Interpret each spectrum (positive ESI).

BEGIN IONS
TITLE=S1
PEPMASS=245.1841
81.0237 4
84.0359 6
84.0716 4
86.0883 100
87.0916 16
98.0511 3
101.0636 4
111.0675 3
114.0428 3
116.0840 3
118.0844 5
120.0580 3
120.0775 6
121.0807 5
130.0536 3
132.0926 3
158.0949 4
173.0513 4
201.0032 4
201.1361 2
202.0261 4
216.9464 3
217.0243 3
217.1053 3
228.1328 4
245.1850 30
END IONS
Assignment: Ion formula probably C12H25N2O3+. A better scan would help confirm this. Much of the strong signal is not assigned to this ion. tR 124 s.

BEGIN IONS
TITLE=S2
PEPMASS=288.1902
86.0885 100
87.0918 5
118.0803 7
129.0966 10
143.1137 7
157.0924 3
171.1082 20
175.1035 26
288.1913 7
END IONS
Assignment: Ion formula probably C13H26N3O4+. A better scan would help confirm this. Much of the strong signal is not assigned to this ion. tR 126 s.

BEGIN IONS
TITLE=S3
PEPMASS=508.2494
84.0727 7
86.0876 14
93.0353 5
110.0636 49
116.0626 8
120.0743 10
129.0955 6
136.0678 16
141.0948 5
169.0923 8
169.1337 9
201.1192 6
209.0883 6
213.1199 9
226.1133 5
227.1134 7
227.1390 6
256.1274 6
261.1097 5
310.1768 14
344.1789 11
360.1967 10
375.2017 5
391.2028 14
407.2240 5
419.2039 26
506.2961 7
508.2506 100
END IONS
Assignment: Ion formula probably C22H34N7O7+. A better scan would help confirm this. Confidence 0.59. tR 126 s.
Peaks: m/z 508.2506 precursor | m/z 419.2039 C19H27N6O5+ | m/z 391.2028 C15H29N5O7+• | m/z 375.2017 C19H27N4O4+ | m/z 360.1967 C13H26N7O5+ | m/z 344.1789 C15H26N3O6+ | m/z 256.1274 C11H18N3O4+ | m/z 227.1390 C11H19N2O3+ | m/z 226.1133 C5H16N5O5+ | m/z 213.1199 C5H17N4O5+ | m/z 209.0883 C5H13N4O5+ | m/z 169.1337 C9H17N2O+ | m/z 116.0626 C9H8+•

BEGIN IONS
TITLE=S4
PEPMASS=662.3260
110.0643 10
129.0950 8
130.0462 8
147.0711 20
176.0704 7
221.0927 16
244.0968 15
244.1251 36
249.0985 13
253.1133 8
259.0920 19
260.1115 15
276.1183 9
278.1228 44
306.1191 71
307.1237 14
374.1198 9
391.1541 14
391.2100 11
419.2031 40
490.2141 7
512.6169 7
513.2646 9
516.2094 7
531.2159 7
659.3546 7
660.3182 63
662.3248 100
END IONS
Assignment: Ion formula probably C29H44N9O9+. Confidence 0.78. tR 126 s.
Peaks: m/z 531.2159 C24H31N6O8+ | m/z 516.2094 C24H30N5O8+ | m/z 513.2646 C22H37N6O8+ | m/z 249.0985 C11H13N4O3+ | m/z 244.0968 C14H14NO3+ | m/z 221.0927 C11H13N2O3+ | m/z 176.0704 C10H10NO2+

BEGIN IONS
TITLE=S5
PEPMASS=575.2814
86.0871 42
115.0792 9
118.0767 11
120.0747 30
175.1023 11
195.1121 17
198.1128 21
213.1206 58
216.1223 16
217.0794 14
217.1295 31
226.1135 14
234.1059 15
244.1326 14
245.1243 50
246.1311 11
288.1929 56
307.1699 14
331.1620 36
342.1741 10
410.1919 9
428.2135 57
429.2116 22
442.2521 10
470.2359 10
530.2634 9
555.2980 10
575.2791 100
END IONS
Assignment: Tentatively NC(=O)CCC(NC(=O)C1CCCN1C(=O)C1CCCN1C(=O)C(N)Cc1ccccc1)C(=O)NC(CO)C(=O)O or a related isomer (C27H38N6O8, [M+H]+). A better scan would help confirm this. Confidence 0.70. tR 126 s.
Ranked candidates for C27H38N6O8 [M+H]+: NC(=O)CCC(NC(=O)C1CCCN1C(=O)C1CCCN1C(=O)C(N)Cc1ccccc1)C(=O)NC(CO)C(=O)O 70% | something else 30%
Peaks: m/z 575.2791 precursor | m/z 530.2634 C26H36N5O7+ | m/z 442.2521 C21H36N3O7+ | m/z 429.2116 C22H29N4O5+ | m/z 245.1243 C9H17N4O4+ | m/z 244.1326 C15H18NO2+ | m/z 226.1135 C5H16N5O5+ | m/z 217.1295 C8H17N4O3+ | m/z 217.0794 C6H11N5O4+• | m/z 213.1206 C8H15N5O2+• | m/z 198.1128 C10H16NO3+ | m/z 195.1121 C10H15N2O2+ | m/z 118.0767 C9H10+•

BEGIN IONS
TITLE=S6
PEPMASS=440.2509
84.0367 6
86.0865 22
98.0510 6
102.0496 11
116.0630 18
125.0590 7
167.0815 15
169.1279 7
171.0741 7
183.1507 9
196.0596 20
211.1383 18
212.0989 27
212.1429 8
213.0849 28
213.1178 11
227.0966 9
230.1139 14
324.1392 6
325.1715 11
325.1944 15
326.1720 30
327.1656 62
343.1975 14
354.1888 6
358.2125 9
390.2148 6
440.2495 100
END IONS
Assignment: Ion C20H34N5O6+, likely [M+H]+ of C20H33N5O6; structure open. A better scan would help confirm this. Confidence 0.81. tR 127 s.
Ranked candidates for C20H33N5O6 [M+H]+: CCC(C)C(N)C(=O)N1CCCC1C(=O)NC(CC(N)=O)C(=O)N1CCCC1C(=O)O (in silico) 6% | CC(C)CC(N)C(=O)N1CCCC1C(=O)NC(CC(N)=O)C(=O)N1CCCC1C(=O)O (in silico) 4% | something else 90%
Peaks: m/z 440.2495 precursor | m/z 390.2148 C19H28N5O4+ | m/z 343.1975 C15H27N4O5+ | m/z 327.1656 C14H23N4O5+ | m/z 325.1715 C14H23N5O4+• | m/z 230.1139 C9H16N3O4+ | m/z 227.0966 C5H15N4O6+ | m/z 213.1178 C5H17N4O5+ | m/z 211.1383 C6H19N4O4+ | m/z 196.0596 C9H10NO4+ | m/z 171.0741 C5H9N5O2+• | m/z 167.0815 C8H11N2O2+ | m/z 125.0590 C7H9O2+

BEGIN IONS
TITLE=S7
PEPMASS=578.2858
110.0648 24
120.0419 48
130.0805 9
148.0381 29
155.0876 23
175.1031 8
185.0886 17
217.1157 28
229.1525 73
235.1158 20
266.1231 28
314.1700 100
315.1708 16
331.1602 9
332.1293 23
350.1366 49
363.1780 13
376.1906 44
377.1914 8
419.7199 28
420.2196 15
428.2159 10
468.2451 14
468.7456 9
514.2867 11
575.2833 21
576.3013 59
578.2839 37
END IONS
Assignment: Ion C24H44N5O9S+, likely [M+H]+ of C24H43N5O9S; structure open. Confidence 0.81. tR 130 s.
Ranked candidates for C24H43N5O9S [M+H]+: CC(C)CC(NC(=O)C1CCCN1C(=O)C(CCS(C)=O)NC(=O)C(NC(=O)C(N)C(C)O)C(C)O)C(=O)O (in silico) 7% | CCC(C)C(NC(=O)C1CCCN1C(=O)C(CCS(C)=O)NC(=O)C(NC(=O)C(N)C(C)O)C(C)O)C(=O)O (in silico) 3% | something else 90%
Peaks: m/z 578.2839 precursor | m/z 363.1780 C20H27O6+ | m/z 350.1366 C13H24N3O6S+ | m/z 331.1602 C13H23N4O6+ | m/z 155.0876 C9H15S+ | m/z 148.0381 C8H6NO2+

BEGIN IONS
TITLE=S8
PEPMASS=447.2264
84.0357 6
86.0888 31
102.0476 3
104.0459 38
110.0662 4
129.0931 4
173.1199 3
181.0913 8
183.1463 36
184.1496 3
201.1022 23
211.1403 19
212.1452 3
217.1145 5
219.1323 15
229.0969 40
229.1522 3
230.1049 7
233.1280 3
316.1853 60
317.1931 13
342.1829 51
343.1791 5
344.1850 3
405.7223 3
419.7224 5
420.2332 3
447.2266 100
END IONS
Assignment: Ion formula probably C19H35N4O6S+. Confidence 0.59. tR 130 s.
Peaks: m/z 447.2266 precursor | m/z 343.1791 C15H27N4O3S+ | m/z 233.1280 C13H17N2O2+ | m/z 230.1049 C13H14N2O2+• | m/z 229.1522 C11H21N2O3+ | m/z 219.1323 C9H19N2O4+ | m/z 211.1403 C6H19N4O4+ | m/z 201.1022 C12H13N2O+

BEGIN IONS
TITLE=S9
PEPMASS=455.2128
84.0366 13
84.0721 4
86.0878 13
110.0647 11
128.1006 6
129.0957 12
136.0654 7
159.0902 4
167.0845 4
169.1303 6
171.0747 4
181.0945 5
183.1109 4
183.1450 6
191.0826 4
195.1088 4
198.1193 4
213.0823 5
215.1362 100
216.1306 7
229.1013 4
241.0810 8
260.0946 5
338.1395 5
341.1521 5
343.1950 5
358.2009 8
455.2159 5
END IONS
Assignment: Ion formula probably C20H31N4O8+. A better scan would help confirm this. Much of the strong signal is not assigned to this ion. tR 132 s.

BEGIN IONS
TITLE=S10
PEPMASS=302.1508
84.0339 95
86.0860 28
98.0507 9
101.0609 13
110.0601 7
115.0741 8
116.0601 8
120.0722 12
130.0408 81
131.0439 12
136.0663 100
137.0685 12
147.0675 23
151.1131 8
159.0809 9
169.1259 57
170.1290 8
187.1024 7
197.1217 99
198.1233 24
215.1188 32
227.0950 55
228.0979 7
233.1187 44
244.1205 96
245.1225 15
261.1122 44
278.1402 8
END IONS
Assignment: Ion formula probably C16H20N3O3+. A better scan would help confirm this. tR 136 s.

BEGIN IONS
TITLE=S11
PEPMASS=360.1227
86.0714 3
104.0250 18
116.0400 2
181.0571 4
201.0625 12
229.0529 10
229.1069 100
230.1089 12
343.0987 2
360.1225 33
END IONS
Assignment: Ranked ion formulas (unconfirmed): C14H22N3O6S+ 0.43. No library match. tR 144 s.

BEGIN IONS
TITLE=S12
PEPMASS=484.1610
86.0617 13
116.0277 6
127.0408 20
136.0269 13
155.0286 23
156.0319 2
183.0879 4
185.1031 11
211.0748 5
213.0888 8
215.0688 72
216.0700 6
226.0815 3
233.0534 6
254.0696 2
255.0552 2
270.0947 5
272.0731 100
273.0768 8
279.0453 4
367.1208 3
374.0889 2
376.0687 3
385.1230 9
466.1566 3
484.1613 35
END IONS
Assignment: Formula: undetermined. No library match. tR 149 s.

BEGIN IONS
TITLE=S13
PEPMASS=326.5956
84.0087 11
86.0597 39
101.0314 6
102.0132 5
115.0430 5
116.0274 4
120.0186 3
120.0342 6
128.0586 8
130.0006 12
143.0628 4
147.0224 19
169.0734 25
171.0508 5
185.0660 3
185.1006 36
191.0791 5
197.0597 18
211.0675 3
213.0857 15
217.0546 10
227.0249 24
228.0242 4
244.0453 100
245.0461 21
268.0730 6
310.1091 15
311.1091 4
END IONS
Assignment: Fragments with one fitting formula: 86.0597 C4H8NO+, 84.0087 C3H2NO2+. Formula: undetermined. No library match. tR 150 s.

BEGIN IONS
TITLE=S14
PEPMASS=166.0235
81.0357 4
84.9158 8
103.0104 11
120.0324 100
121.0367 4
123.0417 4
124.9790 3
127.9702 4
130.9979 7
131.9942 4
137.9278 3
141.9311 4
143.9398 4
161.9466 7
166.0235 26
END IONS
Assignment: Ranked ion formulas (unconfirmed): C6H4N3O3+ 0.08. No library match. tR 290 s.

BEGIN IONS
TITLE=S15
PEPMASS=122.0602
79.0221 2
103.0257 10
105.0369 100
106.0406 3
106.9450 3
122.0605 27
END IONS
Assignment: Ion formula C7H8NO+; adduct and structure open. tR 374 s.

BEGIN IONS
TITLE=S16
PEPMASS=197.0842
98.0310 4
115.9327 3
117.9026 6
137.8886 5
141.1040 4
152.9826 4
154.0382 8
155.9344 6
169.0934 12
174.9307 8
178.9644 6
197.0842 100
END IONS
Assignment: Ion formula probably C10H14ClN2+. tR 406 s.

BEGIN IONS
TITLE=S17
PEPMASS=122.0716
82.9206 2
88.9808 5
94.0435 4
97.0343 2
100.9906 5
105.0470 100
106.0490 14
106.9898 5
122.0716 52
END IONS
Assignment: Ion C6H8N3+, likely [M+H]+ of C6H7N3; structure open. tR 459 s.

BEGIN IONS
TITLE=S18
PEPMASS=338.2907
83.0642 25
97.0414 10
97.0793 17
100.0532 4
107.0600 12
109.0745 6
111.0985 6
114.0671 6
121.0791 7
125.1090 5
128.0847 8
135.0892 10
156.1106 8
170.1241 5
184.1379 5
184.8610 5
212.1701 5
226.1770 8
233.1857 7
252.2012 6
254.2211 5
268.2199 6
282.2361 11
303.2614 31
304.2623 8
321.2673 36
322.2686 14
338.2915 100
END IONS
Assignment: Fragments with one fitting formula: 107.0600 C6H7N2+. Formula: undetermined. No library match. tR 466 s.

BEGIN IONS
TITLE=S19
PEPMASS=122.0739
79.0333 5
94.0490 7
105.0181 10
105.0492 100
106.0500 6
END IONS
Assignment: Ion formula probably C3H12N3S+. A better scan would help confirm this. tR 476 s.

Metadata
Source given for the study: Homo sapiens
Mass spectrometer: maXis
Medium: tryptic soy broth
Method: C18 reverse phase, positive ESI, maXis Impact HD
Material: culture supernatant
Strain: Actinomyces odontolyticus F0309
Setting: aerobic
Extract: SPE, 100% methanol elution
Study: HMP cultures full set
Tags: bacteria, cultures, gut
